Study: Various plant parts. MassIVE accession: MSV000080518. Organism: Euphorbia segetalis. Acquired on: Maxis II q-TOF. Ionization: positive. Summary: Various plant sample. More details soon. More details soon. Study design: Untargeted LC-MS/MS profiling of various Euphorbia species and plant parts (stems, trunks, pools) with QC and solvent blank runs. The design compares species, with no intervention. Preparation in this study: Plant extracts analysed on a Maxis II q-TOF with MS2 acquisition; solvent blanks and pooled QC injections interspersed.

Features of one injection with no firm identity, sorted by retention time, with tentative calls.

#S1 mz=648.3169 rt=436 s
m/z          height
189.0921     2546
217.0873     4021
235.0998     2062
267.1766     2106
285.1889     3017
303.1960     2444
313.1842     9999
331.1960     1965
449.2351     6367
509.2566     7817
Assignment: Best ion formula, uncertain: C37H46NO9+. Estimated probability 0.78.
Fragment ions: 509.2566 = C33H35NO4+• | 449.2351 = C31H31NO2+• | 313.1842 = C13H29O8+ | 303.1960 = C19H27O3+ | 217.0873 = C16H11N+•

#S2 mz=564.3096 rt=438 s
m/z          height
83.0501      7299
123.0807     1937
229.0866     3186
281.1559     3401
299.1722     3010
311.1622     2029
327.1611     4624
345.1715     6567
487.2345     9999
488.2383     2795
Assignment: Low-mass fragments fit 123.0807 C8H11O+.

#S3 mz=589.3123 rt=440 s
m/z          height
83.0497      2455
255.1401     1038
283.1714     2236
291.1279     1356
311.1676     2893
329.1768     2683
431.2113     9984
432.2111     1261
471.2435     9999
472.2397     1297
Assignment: Best ion formula, uncertain: C31H45N2O9+. Another ion of the same compound would help confirm this. Estimated probability 0.90.
Fragment ions: 472.2397 = C22H36N2O9+• | 471.2435 = C23H37NO9+• | 311.1676 = C23H21N+• | 83.0497 = C5H7O+

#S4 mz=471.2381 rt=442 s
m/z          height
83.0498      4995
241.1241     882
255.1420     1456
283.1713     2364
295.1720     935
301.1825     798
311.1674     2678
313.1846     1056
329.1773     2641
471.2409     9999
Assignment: Unassigned.

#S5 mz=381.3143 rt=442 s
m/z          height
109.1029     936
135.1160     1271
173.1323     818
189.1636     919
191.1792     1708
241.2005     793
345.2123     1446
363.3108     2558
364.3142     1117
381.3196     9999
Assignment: Low-mass fragments fit 173.1323 C13H17+, 135.1160 C10H15+.

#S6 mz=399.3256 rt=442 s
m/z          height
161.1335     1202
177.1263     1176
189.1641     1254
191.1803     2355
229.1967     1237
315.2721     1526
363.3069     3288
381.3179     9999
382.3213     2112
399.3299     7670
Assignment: Unknown.

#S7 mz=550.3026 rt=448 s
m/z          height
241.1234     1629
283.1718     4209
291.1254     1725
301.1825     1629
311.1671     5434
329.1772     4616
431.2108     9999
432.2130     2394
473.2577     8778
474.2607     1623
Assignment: No confident match or formula.

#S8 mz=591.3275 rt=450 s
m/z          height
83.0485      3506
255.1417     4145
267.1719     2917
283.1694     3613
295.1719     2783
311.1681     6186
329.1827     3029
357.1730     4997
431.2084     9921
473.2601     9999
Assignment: Best ion formula, uncertain: C31H47N2O9+. Another ion of the same compound would help confirm this. Estimated probability 0.53.
Fragment ions: 473.2601 = C23H39NO9+• | 329.1827 = C16H27NO6+• | 311.1681 = C13H27O8+ | 283.1694 = C19H23O2+ | 83.0485 = C5H7O+

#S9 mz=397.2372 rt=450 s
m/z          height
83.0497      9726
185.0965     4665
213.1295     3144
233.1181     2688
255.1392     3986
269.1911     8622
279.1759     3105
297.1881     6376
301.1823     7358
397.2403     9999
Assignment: Low-mass fragments fit 83.0497 C5H7O+.

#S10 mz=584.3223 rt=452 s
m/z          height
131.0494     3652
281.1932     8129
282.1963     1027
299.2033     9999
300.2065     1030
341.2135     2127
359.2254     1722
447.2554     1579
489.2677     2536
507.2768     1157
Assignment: Candidate ion formulas, none certain: C28H51NNaO8S+ (score 0.16, explains 100%).

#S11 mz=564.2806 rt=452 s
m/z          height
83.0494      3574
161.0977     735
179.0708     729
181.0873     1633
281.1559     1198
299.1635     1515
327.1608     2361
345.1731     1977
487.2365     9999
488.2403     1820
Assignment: Low-mass fragments fit 83.0494 C5H7O+.

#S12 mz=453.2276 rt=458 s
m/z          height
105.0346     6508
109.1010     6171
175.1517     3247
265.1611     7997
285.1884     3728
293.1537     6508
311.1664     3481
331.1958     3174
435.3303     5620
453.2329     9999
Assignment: Low-mass fragments fit 109.1010 C8H13+.

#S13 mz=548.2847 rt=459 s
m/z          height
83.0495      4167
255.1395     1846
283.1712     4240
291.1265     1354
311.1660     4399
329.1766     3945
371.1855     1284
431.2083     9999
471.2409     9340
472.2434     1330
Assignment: Low-mass fragments fit 83.0495 C5H7O+.

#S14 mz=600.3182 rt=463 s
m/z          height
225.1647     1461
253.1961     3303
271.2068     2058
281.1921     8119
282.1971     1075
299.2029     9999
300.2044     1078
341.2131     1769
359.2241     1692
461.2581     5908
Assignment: Composition C33H46NO9+; not identified further. A better scan would help confirm this.

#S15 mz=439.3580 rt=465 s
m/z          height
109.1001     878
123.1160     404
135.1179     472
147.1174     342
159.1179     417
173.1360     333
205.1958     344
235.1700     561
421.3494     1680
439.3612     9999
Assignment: Low-mass fragments fit 123.1160 C9H15+.

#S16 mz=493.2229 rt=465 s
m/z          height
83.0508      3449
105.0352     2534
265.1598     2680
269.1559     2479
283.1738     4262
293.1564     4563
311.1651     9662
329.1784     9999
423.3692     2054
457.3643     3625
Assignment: Best ion formula, uncertain: C29H33O7+.

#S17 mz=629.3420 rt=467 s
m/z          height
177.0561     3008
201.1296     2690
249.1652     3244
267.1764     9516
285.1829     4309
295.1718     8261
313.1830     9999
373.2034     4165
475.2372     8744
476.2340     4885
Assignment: No confident match or formula.

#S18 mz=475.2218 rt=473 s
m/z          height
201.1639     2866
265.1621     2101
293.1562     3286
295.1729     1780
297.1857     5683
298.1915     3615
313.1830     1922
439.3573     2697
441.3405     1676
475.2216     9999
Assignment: No annotation.

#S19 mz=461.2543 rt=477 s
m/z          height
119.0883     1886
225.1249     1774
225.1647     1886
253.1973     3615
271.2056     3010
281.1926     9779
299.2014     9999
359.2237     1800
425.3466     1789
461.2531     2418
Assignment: Composition C26H37O7+; not identified further.

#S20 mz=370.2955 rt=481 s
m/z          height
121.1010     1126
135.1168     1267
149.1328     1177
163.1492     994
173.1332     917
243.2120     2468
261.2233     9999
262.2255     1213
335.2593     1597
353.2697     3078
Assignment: Composition C21H40NO4+; not identified further. A better scan would help confirm this.

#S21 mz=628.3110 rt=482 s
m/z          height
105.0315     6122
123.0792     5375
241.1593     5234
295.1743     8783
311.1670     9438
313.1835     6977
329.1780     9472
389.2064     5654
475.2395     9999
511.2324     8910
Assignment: Best ion formula, uncertain: C34H46NO10+. Estimated probability 0.57.
Fragment ions: 511.2324 = C29H35O8+ (C5H11NO2 lost) | 475.2395 = C22H37NO10+• | 329.1780 = C23H23NO+• | 313.1835 = C13H29O8+ | 311.1670 = C23H21N+• | 295.1743 = C13H27O7+ | 241.1593 = C17H21O+ | 123.0792 = C8H11O+

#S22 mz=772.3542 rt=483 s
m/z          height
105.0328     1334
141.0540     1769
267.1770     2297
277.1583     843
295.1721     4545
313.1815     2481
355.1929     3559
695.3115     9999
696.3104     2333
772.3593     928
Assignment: Best ion formula, uncertain: C40H54NO14+. Estimated probability 0.88.
Fragment ions: 772.3593 = C40H54NO14+ (precursor) | 696.3104 = C38H48O12+• | 695.3115 = C34H49NO14+• | 355.1929 = C25H25NO+• | 313.1815 = C23H23N+• | 277.1583 = C20H21O+ | 141.0540 = C7H9O3+ | 105.0328 = C7H5O+

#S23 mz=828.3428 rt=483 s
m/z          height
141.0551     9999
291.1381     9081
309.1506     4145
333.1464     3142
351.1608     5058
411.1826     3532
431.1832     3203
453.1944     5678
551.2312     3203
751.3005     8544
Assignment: Best ion formula, uncertain: C42H54NO16+. Estimated probability 0.54.
Fragment ions: 751.3005 = C36H49NO16+• | 551.2312 = C24H39O14+ | 453.1944 = C19H33O12+ | 431.1832 = C27H27O5+ | 411.1826 = C27H25NO3+• | 351.1608 = C25H21NO+• | 333.1464 = C22H21O3+ | 309.1506 = C23H19N+• | 291.1381 = C20H19O2+ | 141.0551 = C7H9O3+

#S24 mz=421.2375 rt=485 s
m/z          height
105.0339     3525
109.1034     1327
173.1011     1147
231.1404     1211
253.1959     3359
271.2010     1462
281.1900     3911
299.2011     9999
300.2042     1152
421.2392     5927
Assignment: Unknown.

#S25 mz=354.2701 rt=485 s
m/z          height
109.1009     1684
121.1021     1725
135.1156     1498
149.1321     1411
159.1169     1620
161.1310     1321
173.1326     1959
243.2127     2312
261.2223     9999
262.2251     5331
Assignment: Low-mass fragments fit 149.1321 C11H17+, 109.1009 C8H13+.

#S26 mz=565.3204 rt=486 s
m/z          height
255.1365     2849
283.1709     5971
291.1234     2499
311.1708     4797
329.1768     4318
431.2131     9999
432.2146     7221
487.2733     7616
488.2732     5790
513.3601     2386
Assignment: Neutral losses: C6H6 to 487.2733.

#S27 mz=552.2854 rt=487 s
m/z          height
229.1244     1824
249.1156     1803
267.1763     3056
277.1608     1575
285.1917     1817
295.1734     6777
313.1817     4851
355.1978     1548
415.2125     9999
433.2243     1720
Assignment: Unassigned.

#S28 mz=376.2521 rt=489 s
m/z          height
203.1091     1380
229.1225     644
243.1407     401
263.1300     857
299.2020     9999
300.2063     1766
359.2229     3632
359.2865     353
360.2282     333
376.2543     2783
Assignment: Candidate ion formulas, none certain: C19H38NO4S+ (score 0.84, explains 60%). If C19H38NO4S+: main product ions: 359.2229 C19H35O4S+, 299.2020 C17H31O2S+, 263.1300 C12H23O4S+, 243.1407 C13H23O2S+, 203.1091 C10H19O2S+.

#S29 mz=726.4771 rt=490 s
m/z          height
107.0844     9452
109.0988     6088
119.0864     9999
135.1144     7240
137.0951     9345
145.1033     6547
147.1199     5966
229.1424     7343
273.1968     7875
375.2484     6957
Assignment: Best ion formula, uncertain: C39H68NO11+. A better scan would help confirm this.

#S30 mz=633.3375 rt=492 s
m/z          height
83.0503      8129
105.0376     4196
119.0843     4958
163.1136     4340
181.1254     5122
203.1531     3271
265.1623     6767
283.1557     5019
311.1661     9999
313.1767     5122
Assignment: Unknown.

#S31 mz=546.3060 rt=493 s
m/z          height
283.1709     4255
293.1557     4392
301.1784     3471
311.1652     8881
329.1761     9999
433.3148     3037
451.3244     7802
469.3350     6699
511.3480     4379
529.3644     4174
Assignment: Composition C30H44NO8+; not identified further. A better scan would help confirm this.

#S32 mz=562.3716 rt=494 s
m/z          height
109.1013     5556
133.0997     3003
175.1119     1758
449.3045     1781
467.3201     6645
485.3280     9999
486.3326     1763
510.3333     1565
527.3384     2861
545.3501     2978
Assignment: Ion C32H52NO7+, likely [M+NH4]+ of C32H48O7; structure open.

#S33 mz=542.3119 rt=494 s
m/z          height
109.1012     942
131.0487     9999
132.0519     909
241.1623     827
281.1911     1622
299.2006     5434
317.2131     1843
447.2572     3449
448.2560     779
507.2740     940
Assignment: Ion C31H44NO7+, likely [M+NH4]+ of C31H40O7; structure open. Estimated probability 0.80.
Structure candidates for C31H40O7 [M+NH4]+, most likely first: 0.18 CC(=O)OCC1CC(OC(=O)C=Cc2ccccc2)C(=O)C(C)=CC2C(CCC3(C)OC3CC1O)C2(C)C | 0.82 other
Fragment ions: 507.2740 = C31H39O6+ (H2O + NH3 lost) | 317.2131 = C23H27N+• | 299.2006 = C20H27O2+ | 131.0487 = C9H7O+ | 109.1012 = C8H13+

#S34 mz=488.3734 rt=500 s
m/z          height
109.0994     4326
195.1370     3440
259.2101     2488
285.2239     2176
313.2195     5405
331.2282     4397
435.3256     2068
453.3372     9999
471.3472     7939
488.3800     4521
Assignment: Composition C30H50NO4+; not identified further. A better scan would help confirm this.
